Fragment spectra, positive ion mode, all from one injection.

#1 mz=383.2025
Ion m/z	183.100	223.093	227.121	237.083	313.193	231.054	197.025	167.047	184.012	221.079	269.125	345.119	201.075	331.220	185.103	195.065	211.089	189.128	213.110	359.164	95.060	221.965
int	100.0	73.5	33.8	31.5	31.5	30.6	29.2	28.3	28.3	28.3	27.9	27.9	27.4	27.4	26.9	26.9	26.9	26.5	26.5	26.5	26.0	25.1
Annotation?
Small ions: 95.060 C5H7N2+. Eluted at 91 s.

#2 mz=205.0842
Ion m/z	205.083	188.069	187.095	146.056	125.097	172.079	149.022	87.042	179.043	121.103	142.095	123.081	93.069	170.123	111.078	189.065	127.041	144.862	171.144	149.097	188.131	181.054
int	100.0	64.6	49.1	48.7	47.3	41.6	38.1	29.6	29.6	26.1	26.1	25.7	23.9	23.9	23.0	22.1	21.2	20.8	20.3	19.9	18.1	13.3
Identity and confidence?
Mass differences fit C4H8 to 149.022. Small ions: 149.097 C10H13O+, 125.097 C8H13O+, 123.081 C8H11O+. Eluted at 96 s.

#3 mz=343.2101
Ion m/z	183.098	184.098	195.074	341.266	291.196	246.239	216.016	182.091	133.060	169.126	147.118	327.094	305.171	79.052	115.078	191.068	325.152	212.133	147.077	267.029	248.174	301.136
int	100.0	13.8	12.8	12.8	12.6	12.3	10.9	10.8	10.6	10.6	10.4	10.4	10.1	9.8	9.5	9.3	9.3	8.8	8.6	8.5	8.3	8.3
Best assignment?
Ion formula probably C16H32NaO6+. This scan alone may not settle the call. Confidence 0.69. Eluted at 90 s.
Annotated peaks: 147.118: C11H15+; 183.098: C8H16NaO3+

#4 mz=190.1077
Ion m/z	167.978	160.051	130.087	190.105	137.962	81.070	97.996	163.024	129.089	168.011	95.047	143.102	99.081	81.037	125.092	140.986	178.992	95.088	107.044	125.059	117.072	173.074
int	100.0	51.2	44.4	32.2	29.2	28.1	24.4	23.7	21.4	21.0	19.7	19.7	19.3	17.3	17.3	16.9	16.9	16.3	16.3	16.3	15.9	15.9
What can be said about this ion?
Ion formula probably C8H16NO4+. Much of the strong signal is not assigned to this ion. Eluted at 88 s.

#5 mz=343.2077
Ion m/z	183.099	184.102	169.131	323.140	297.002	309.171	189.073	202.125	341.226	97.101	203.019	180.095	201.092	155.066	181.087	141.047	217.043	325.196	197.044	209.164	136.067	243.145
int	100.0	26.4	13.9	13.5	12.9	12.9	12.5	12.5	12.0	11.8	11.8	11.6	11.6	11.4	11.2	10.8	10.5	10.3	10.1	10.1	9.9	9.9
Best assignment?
Mass differences fit H2O to 325.196. Small ions: 97.101 C7H13+. Eluted at 96 s.

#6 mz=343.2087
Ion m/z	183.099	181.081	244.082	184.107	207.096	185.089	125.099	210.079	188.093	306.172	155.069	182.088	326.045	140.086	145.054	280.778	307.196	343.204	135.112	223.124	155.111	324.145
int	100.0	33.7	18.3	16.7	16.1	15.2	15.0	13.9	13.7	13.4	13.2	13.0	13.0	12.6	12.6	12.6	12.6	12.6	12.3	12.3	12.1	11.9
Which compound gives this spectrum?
Ion formula C16H32NaO6+; adduct and structure open. This scan alone may not settle the call. Much of the strong signal is not assigned to this ion. Eluted at 89 s.

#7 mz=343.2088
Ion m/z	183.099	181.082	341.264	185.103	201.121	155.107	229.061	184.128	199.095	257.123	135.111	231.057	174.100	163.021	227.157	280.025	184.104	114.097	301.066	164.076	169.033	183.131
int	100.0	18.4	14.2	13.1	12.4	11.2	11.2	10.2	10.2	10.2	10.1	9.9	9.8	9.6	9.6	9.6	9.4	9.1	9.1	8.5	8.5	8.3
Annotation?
Ion formula probably C16H32NaO6+. This scan alone may not settle the call. Confidence 0.55. Eluted at 97 s.
Annotated peaks: 155.107: C9H15O2+; 163.021: C3H8NaO6+; 183.099: C8H16NaO3+; 199.095: C8H16NaO4+

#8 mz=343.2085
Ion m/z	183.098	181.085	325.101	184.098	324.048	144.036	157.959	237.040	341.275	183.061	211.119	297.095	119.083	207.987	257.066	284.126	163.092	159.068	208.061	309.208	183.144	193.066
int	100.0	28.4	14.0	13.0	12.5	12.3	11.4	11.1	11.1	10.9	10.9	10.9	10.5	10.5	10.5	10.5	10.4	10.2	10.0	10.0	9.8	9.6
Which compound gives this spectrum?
Ion formula probably C16H32NaO6+. This scan alone may not settle the call. Eluted at 92 s.

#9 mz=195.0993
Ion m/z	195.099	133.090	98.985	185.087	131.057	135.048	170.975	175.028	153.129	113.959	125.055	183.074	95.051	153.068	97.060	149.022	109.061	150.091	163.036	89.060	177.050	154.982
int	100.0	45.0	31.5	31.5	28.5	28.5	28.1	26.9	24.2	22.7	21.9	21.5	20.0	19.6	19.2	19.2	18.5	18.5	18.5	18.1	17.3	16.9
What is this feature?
Ion formula C9H16NaO3+; adduct and structure open. This ion alone may not settle the call. Much of the strong signal is not assigned to this ion. Eluted at 87 s.

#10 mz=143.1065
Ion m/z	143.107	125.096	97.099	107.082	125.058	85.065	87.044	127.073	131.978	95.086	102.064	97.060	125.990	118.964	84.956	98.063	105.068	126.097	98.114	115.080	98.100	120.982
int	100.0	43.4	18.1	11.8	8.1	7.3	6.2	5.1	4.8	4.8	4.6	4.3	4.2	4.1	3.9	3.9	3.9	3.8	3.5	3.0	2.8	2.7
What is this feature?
C8H15O2+; most likely C8H14O2 as [M+H]+. No structure assigned. This scan alone may not settle the call. Confidence 0.76. Eluted at 85 s.
Annotated peaks: 85.065: C5H9O+; 87.044: C4H7O2+; 95.086: C7H11+; 125.096: C8H13O+; 143.107: precursor
Structure candidates for C8H14O2 [M+H]+, most likely first: CCCC1CCCC(=O)O1 16%; 6,7-dimethyloxepan-2-one, CC1CCCC(=O)OC1C 7%; gamma-Octanolactone, CCCCC1CCC(=O)O1 6%; other 71%

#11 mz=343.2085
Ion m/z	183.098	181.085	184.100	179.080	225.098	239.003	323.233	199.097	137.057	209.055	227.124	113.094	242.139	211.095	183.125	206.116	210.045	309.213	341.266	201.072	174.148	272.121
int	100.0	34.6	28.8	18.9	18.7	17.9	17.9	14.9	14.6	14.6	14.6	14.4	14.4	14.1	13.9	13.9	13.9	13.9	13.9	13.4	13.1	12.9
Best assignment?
Ion formula probably C16H32NaO6+. This scan alone may not settle the call. Much of the strong signal is not assigned to this ion. Eluted at 93 s.

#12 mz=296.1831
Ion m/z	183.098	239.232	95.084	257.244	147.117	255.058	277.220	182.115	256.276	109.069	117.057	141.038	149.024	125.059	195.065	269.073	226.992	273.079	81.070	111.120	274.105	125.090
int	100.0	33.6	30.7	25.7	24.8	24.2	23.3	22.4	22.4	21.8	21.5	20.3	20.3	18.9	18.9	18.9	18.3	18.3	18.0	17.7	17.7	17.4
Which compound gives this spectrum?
Small ions: 81.070 C6H9+. Eluted at 96 s.

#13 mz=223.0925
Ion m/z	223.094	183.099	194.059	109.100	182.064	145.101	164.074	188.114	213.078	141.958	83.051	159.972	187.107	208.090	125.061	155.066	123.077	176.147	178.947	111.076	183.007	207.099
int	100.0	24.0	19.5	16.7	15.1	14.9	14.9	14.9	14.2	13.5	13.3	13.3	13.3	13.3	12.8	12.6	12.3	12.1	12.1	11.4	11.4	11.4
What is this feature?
Small ions: 109.100 C8H13+. Eluted at 94 s.

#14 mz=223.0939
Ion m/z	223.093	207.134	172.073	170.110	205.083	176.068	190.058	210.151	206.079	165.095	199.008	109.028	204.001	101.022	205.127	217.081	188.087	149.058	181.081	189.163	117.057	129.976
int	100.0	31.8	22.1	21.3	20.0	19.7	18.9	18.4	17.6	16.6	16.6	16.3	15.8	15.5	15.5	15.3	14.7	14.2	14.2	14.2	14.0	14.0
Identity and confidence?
Ion formula probably C10H16NaO4+. This scan alone may not settle the call. Much of the strong signal is not assigned to this ion. Eluted at 93 s.

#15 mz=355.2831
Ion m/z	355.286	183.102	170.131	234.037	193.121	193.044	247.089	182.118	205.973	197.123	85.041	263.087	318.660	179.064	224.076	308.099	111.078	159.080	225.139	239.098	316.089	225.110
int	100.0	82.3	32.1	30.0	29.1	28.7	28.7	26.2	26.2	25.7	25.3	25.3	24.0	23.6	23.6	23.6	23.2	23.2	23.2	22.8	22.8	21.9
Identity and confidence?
Ion formula probably C21H39O4+. This spectrum alone may not be enough to confirm it. Much of the strong signal is not assigned to this ion. Eluted at 89 s.

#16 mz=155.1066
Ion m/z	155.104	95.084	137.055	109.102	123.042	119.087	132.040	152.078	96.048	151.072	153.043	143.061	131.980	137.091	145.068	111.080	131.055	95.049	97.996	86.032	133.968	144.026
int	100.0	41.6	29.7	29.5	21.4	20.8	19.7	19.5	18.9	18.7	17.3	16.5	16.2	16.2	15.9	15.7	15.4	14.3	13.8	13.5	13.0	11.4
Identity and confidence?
Mass differences fit CH2O2 to 109.102, C2H4O2 to 95.084. Small ions: 109.102 C8H13+. Eluted at 89 s.

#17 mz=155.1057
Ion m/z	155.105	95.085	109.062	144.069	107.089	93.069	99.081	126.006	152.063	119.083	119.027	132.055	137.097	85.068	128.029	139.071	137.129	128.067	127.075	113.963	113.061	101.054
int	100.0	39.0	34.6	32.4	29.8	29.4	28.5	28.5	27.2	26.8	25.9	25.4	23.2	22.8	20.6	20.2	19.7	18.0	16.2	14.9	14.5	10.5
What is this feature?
Mass differences fit C2H4 to 127.075, C2H4O2 to 95.085. Small ions: 137.097 C9H13O+, 113.061 C6H9O2+, 95.085 C7H11+. Eluted at 86 s.

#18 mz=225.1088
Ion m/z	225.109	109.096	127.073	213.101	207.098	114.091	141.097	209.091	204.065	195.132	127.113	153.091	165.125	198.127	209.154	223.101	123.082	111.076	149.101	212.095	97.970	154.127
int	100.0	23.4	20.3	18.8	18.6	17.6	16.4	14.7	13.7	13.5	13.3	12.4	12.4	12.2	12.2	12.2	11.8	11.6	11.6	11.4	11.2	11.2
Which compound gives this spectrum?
Ion formula probably C10H18NaO4+. This spectrum alone may not be enough to confirm it. Much of the strong signal is not assigned to this ion. Eluted at 85 s.

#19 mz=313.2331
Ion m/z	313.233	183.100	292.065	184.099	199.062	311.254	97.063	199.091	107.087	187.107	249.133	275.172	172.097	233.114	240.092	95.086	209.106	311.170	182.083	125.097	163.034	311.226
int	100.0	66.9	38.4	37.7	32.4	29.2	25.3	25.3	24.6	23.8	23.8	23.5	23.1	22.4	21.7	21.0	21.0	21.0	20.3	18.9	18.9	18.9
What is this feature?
Small ions: 125.097 C8H13O+, 95.086 C7H11+. Eluted at 95 s.

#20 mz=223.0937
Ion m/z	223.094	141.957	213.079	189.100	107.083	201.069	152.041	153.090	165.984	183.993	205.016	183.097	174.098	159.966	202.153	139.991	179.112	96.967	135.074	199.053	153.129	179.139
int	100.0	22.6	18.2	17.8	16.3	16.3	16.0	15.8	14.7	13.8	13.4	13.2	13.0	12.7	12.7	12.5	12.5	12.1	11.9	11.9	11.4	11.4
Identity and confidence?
Ion formula probably C10H16NaO4+. This scan alone may not settle the call. Much of the strong signal is not assigned to this ion. Eluted at 86 s.

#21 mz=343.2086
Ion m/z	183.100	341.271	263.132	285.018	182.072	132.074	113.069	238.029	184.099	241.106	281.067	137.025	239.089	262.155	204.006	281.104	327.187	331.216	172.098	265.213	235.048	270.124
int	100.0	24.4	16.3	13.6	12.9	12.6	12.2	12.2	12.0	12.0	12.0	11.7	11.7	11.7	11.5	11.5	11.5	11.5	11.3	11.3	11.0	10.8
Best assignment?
Ion formula C16H32NaO6+; adduct and structure open. This scan alone may not settle the call. Much of the strong signal is not assigned to this ion. Eluted at 88 s.

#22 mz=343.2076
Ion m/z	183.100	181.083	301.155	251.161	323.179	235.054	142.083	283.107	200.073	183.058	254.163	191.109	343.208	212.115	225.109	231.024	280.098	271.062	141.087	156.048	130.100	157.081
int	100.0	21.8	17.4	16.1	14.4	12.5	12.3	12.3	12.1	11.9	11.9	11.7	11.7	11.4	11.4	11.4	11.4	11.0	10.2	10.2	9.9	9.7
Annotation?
Ion formula probably C16H32NaO6+. This scan alone may not settle the call. Eluted at 94 s.

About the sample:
Listed for the study as a whole: Homo sapiens, environmental samples
Acquired on: maXis
Preparation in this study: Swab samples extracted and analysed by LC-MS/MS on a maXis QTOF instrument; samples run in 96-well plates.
Sample metadata: material: house wall surface
Study: Amazon skin and environmental samples
